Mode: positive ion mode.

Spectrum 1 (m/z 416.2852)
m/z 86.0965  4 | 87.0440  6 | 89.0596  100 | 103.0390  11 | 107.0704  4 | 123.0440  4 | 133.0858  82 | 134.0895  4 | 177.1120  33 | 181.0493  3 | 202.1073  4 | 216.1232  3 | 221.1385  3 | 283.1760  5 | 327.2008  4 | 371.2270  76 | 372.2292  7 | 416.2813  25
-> Likely formula C18H38O9 ([M+NH4]+, ion C18H42NO9+). Class: Organooxygen compounds. Confidence 0.84. Eluted at 154 s.
Peak formulas, by exact mass: 87.0440 = C4H7O2+; 89.0596 = C4H9O2+; 103.0390 = C4H7O3+; 107.0704 = C4H11O3+; 133.0858 = C6H13O3+; 177.1120 = C8H17O4+; 327.2008 = C14H31O8+ (C4H11NO lost); 371.2270 = C16H35O9+ (C2H7N lost); 416.2813 = C18H42NO9+ precursor
Chance of each structure for C18H38O9 [M+NH4]+: 3,6,9,12,15,18,21,24-octaoxahexacosan-1-ol, CCOCCOCCOCCOCCOCCOCCOCCOCCO, p=41%; other, p=59%

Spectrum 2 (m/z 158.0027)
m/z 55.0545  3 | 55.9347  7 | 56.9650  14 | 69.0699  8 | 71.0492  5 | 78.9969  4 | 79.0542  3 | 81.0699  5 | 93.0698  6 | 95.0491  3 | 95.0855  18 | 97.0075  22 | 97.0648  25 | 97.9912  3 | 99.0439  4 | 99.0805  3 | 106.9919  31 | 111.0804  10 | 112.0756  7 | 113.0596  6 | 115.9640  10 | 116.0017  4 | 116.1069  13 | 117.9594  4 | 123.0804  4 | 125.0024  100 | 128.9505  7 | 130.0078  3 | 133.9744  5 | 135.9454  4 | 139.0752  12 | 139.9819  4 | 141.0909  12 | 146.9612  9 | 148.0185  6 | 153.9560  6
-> Formula: undetermined. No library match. Eluted at 152 s.

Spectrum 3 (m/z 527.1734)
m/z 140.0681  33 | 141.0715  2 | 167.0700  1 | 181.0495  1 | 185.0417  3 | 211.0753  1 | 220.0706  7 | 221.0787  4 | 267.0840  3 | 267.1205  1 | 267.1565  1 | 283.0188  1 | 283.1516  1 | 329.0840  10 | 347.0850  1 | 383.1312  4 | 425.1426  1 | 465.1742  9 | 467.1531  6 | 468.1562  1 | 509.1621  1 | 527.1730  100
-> Likely formula C22H32O13 ([M+Na]+, ion C22H32NaO13+). Class: Saccharolipids. Confidence 0.97. Eluted at 153 s.
Peak formulas, by exact mass: 185.0417 = C6H10NaO5+; 220.0706 = C10H13NaO4+•; 221.0787 = C10H14NaO4+; 267.0840 = C11H16NaO6+; 329.0840 = C12H18NaO9+ (C10H14O4 lost); 383.1312 = C16H24NaO9+ (C6H8O4 lost); 465.1742 = C21H30NaO10+ (CH2O3 lost); 467.1531 = C20H28NaO11+ (C2H4O2 lost); 527.1730 = C22H32NaO13+ precursor
Chance of each structure for C22H32O13 [M+Na]+: COc1cc(CC(O)CO)ccc1OC1OC(COC(=O)CC(C)(O)CC(=O)O)C(O)C(O)C1O (in silico), p=16%; other, p=84%

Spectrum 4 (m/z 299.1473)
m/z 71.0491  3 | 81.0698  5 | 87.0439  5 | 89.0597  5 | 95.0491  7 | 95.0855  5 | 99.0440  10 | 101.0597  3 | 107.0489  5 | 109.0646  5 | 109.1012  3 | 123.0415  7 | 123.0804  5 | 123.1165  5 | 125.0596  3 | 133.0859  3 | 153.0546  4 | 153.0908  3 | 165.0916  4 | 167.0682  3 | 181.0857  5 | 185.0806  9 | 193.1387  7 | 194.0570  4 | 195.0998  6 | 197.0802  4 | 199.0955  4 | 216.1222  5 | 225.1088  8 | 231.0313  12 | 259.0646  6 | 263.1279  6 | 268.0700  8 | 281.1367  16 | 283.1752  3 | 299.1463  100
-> Mass differences fit H2O to 281.1367, C6H8O6 to 123.1165. Low-mass fragments fit 153.0546 C8H9O3+, 133.0859 C6H13O3+, 125.0596 C7H9O2+, 123.1165 C9H15+, 123.0804 C8H11O+, 109.1012 C8H13+, 109.0646 C7H9O+, 107.0489 C7H7O+, 101.0597 C5H9O2+, 99.0440 C5H7O2+, 95.0855 C7H11+, 95.0491 C6H7O+, 89.0597 C4H9O2+, 87.0439 C4H7O2+, 81.0698 C6H9+, 71.0491 C4H7O+. Formula: undetermined. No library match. Eluted at 147 s.

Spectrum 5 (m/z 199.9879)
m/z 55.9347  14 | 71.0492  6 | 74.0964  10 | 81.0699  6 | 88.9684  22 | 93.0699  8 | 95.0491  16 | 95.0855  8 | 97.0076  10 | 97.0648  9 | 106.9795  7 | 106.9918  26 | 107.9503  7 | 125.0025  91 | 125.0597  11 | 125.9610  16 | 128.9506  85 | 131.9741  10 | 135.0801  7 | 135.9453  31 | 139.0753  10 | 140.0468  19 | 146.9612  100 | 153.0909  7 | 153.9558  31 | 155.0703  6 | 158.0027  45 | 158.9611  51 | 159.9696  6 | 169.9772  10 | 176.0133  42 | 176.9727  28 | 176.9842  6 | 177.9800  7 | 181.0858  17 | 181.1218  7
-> Likely iron adduct ion: FeC5H8N2O3+. Confidence 0.95. Eluted at 154 s.

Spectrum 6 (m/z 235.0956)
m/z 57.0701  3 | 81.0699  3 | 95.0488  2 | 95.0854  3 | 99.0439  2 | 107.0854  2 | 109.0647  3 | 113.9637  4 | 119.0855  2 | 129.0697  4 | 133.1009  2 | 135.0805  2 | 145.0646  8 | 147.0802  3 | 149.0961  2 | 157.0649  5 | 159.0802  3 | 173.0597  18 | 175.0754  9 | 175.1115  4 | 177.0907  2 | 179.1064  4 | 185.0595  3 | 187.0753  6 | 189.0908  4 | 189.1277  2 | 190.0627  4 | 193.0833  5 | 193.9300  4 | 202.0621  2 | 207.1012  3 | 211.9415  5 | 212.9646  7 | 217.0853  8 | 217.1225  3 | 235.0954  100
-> Best ion formula, uncertain: C13H15O4+. This scan alone may not settle the call. Confidence 0.85. Eluted at 149 s.
Peak formulas, by exact mass: 57.0701 = C4H9+ (C9H6O4 lost); 81.0699 = C6H9+ (C7H6O4 lost); 95.0488 = C6H7O+ (C7H8O3 lost); 95.0854 = C7H11+ (C6H4O4 lost); 99.0439 = C5H7O2+ (C8H8O2 lost); 107.0854 = C8H11+ (C5H4O4 lost); 109.0647 = C7H9O+ (C6H6O3 lost); 119.0855 = C9H11+ (C4H4O4 lost); 129.0697 = C10H9+ (C3H6O4 lost); 133.1009 = C10H13+ (C3H2O4 lost); 135.0805 = C9H11O+ (C4H4O3 lost); 145.0646 = C10H9O+ (C3H6O3 lost); 147.0802 = C10H11O+ (C3H4O3 lost); 149.0961 = C10H13O+ (C3H2O3 lost); 157.0649 = C11H9O+ (C2H6O3 lost); 159.0802 = C11H11O+ (C2H4O3 lost); 173.0597 = C11H9O2+ (C2H6O2 lost); 175.0754 = C11H11O2+ (C2H4O2 lost); 177.0907 = C11H13O2+ (C2H2O2 lost); 179.1064 = C11H15O2+ (C2O2 lost); 185.0595 = C12H9O2+ (CH6O2 lost); 187.0753 = C12H11O2+ (CH4O2 lost); 189.0908 = C12H13O2+ (CH2O2 lost); 190.0627 = C11H10O3+•; 202.0621 = C12H10O3+•; 207.1012 = C12H15O3+ (CO lost); 217.0853 = C13H13O3+ (H2O lost); 235.0954 = C13H15O4+ precursor

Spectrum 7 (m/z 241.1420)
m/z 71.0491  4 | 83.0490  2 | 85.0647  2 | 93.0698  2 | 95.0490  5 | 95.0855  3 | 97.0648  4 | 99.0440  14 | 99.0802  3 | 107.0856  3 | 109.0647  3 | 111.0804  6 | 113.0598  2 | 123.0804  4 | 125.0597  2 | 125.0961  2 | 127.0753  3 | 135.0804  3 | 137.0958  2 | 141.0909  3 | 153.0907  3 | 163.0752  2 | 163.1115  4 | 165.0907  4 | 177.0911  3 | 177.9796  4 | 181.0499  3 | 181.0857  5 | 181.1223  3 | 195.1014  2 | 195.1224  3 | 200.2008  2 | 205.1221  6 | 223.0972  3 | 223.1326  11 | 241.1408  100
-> Mass differences fit H2O to 223.1326, C2H6O to 195.1014. Low-mass fragments fit 163.1115 C11H15O+, 141.0909 C8H13O2+, 137.0958 C9H13O+, 135.0804 C9H11O+, 127.0753 C7H11O2+, 125.0597 C7H9O2+, 123.0804 C8H11O+, 113.0598 C6H9O2+, 111.0804 C7H11O+, 109.0647 C7H9O+, 107.0856 C8H11+, 99.0802 C6H11O+, 99.0440 C5H7O2+, 97.0648 C6H9O+, 95.0855 C7H11+, 95.0490 C6H7O+, 93.0698 C7H9+, 85.0647 C5H9O+, 83.0490 C5H7O+, 71.0491 C4H7O+. Formula: undetermined. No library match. Eluted at 150 s.

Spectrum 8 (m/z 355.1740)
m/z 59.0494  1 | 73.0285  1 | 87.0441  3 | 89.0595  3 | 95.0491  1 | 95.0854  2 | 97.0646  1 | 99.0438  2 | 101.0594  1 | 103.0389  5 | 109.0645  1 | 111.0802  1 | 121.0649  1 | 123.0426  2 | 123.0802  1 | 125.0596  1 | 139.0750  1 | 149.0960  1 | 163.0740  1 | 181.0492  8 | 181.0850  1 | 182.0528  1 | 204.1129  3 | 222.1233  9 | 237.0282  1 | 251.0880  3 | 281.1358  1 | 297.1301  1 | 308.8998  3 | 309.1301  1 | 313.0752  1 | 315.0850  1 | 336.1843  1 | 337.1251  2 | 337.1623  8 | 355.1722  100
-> Mass differences fit H2O to 337.1623. Low-mass fragments fit 149.0960 C10H13O+, 125.0596 C7H9O2+, 123.0802 C8H11O+, 121.0649 C8H9O+, 111.0802 C7H11O+, 109.0645 C7H9O+, 103.0389 C4H7O3+, 101.0594 C5H9O2+, 99.0438 C5H7O2+, 97.0646 C6H9O+, 95.0854 C7H11+, 95.0491 C6H7O+, 89.0595 C4H9O2+, 87.0441 C4H7O2+, 73.0285 C3H5O2+, 59.0494 C3H7O+. Formula: undetermined. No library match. Eluted at 153 s.

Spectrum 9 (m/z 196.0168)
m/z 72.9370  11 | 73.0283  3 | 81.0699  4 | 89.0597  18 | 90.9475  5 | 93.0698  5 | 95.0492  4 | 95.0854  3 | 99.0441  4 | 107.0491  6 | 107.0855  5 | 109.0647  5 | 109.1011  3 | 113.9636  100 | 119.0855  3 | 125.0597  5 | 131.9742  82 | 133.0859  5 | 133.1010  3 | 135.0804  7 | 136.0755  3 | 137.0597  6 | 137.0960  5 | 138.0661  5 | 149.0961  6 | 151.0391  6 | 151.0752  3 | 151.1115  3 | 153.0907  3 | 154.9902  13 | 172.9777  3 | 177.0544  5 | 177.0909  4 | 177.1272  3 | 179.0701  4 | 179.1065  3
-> Likely iron adduct ion: FeC6H10N3O+. Confidence 0.73. Eluted at 160 s.

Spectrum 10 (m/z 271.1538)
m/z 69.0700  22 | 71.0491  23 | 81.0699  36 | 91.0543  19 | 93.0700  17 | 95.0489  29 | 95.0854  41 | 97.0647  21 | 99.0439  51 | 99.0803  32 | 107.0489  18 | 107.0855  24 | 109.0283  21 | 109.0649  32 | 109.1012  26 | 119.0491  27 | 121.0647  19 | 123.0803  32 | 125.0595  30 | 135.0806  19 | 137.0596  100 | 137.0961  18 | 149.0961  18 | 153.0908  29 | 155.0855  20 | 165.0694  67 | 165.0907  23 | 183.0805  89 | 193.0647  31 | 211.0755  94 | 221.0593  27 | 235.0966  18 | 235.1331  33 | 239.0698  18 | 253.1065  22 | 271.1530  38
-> Likely formula C14H22O5 ([M+H]+, ion C14H23O5+). Confidence 0.82. Eluted at 157 s.
Peak formulas, by exact mass: 69.0700 = C5H9+; 71.0491 = C4H7O+; 81.0699 = C6H9+ (C8H14O5 lost); 91.0543 = C7H7+ (C7H16O5 lost); 93.0700 = C7H9+ (C7H14O5 lost); 95.0489 = C6H7O+ (C8H16O4 lost); 95.0854 = C7H11+ (C7H12O5 lost); 97.0647 = C6H9O+ (C8H14O4 lost); 99.0439 = C5H7O2+ (C9H16O3 lost); 99.0803 = C6H11O+ (C8H12O4 lost); 107.0489 = C7H7O+ (C7H16O4 lost); 107.0855 = C8H11+ (C6H12O5 lost); 109.0283 = C6H5O2+ (C8H18O3 lost); 109.0649 = C7H9O+ (C7H14O4 lost); 109.1012 = C8H13+ (C6H10O5 lost); 119.0491 = C8H7O+ (C6H16O4 lost); 121.0647 = C8H9O+ (C6H14O4 lost); 123.0803 = C8H11O+ (C6H12O4 lost); 125.0595 = C7H9O2+ (C7H14O3 lost); 135.0806 = C9H11O+ (C5H12O4 lost); 137.0596 = C8H9O2+ (C6H14O3 lost); 137.0961 = C9H13O+ (C5H10O4 lost); 149.0961 = C10H13O+ (C4H10O4 lost); 153.0908 = C9H13O2+ (C5H10O3 lost); 155.0855 = C12H11+ (C2H12O5 lost); 165.0907 = C10H13O2+ (C4H10O3 lost); 183.0805 = C13H11O+ (CH12O4 lost); 235.1331 = C14H19O3+ (2 H2O lost); 271.1530 = C14H23O5+ precursor

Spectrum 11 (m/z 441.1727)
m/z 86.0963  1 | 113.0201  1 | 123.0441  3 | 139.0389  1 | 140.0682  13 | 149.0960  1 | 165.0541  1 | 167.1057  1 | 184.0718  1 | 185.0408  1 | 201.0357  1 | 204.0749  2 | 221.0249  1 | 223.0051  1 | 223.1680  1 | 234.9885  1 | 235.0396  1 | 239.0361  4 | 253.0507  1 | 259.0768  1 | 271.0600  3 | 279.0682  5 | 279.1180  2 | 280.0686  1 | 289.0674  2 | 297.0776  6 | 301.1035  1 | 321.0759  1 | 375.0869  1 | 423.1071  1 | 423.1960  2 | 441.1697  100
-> Low-mass fragments fit 149.0960 C10H13O+, 123.0441 C7H7O2+. Formula: undetermined. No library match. Eluted at 147 s.

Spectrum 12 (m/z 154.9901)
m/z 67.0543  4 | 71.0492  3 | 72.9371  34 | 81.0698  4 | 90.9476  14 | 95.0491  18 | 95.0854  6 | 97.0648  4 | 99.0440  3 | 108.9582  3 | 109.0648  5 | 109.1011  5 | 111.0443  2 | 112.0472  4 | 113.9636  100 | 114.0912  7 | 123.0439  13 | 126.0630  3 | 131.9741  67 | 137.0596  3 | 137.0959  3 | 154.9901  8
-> Likely iron adduct ion: FeC4H7N2O+. Confidence 0.89. Eluted at 159 s.

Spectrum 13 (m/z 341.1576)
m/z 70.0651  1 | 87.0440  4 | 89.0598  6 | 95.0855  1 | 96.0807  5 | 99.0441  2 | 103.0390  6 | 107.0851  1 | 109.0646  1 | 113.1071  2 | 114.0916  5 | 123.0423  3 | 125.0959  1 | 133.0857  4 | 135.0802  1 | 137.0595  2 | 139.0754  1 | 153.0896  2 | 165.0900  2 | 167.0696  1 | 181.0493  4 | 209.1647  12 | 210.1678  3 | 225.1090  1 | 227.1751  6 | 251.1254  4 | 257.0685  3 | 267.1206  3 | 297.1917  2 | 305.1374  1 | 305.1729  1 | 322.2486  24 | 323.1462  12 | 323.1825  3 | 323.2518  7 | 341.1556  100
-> Mass differences fit H2O to 323.1462. Low-mass fragments fit 135.0802 C9H11O+, 133.0857 C6H13O3+, 114.0916 C6H12NO+, 113.1071 C6H13N2+, 107.0851 C8H11+, 103.0390 C4H7O3+, 99.0441 C5H7O2+, 96.0807 C6H10N+, 89.0598 C4H9O2+, 87.0440 C4H7O2+. Formula: undetermined. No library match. Eluted at 152 s.

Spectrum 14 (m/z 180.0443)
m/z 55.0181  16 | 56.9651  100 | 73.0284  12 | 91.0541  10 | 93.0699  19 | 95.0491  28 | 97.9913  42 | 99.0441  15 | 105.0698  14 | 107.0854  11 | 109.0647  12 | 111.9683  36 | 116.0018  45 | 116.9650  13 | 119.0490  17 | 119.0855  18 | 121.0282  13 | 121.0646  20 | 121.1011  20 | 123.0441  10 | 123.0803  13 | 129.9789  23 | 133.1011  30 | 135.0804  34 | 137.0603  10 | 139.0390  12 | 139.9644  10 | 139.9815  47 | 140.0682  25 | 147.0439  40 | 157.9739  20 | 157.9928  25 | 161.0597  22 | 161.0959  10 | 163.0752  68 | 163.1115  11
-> Low-mass fragments fit 105.0698 C8H9+, 73.0284 C3H5O2+, 55.0181 C3H3O+. Formula: undetermined. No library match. Eluted at 148 s.

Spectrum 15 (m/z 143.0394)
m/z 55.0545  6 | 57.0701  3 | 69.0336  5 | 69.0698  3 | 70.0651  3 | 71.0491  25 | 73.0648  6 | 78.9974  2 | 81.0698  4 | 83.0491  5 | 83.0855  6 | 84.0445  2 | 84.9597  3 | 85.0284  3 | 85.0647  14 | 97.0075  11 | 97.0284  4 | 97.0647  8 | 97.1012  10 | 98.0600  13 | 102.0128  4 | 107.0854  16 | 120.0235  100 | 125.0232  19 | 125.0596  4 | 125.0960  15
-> Low-mass fragments fit 98.0600 C5H8NO+, 97.0647 C6H9O+, 83.0491 C5H7O+, 71.0491 C4H7O+. Formula: undetermined. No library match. Eluted at 157 s.

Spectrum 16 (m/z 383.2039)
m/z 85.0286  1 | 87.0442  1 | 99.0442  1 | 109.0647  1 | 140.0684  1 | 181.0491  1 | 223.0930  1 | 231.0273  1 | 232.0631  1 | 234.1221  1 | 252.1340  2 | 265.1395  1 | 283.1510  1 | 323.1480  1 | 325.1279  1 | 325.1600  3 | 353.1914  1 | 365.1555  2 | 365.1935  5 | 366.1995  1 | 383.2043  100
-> Likely formula C18H32O7 ([M+Na]+, ion C18H32NaO7+). Confidence 0.71. Eluted at 153 s.
Peak formulas, by exact mass: 85.0286 = C4H5O2+; 87.0442 = C4H7O2+; 99.0442 = C5H7O2+; 109.0647 = C7H9O+; 181.0491 = C9H9O4+; 223.0930 = C10H16NaO4+ (C8H16O3 lost); 283.1510 = C13H24NaO5+ (C5H8O2 lost); 365.1935 = C18H30NaO6+ (H2O lost); 383.2043 = C18H32NaO7+ precursor

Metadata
Source given for the study: built environment
Acquired on: Q Exactive
Setting: office building
Extract: 50% ethanol
Material: plastic surface swab
Method: C18 positive ESI Q Exactive Plus
Surface location: elevator_callButton
Dataset: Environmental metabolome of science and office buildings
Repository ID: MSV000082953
